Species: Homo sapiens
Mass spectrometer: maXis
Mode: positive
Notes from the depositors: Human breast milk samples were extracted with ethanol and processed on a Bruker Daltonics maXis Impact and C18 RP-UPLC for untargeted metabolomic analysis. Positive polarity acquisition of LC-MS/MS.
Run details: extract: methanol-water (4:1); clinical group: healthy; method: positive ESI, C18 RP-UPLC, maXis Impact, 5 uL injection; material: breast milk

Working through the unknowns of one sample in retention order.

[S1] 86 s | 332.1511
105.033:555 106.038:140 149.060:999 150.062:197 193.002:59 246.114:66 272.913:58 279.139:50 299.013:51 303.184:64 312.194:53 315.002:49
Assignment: Likely Diethylene glycol dibenzoate, O=C(OCCOCCOC(=O)c1ccccc1)c1ccccc1 (C18H18O5, [M+NH4]+). Class: Benzene and substituted derivatives. This scan alone may not settle the call.
Fragment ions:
m/z 246.114 C14H16NO3+ loss of C4H6O2
m/z 149.060 C9H9O2+ loss of C9H13NO3
m/z 105.033 C7H5O+ benzoyl
Candidates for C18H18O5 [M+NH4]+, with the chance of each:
Diethylene glycol dibenzoate, O=C(OCCOCCOC(=O)c1ccccc1)c1ccccc1: 0.87
other: 0.13

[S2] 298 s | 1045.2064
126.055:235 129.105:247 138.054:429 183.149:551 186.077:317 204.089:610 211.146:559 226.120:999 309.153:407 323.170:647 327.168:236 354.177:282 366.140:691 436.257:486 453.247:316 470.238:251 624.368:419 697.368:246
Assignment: Small ions: 126.055 C6H8NO2+.

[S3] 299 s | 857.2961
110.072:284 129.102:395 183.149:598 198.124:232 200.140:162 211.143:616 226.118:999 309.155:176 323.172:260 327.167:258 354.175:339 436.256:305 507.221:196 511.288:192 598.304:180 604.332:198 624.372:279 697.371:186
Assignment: Unassigned.
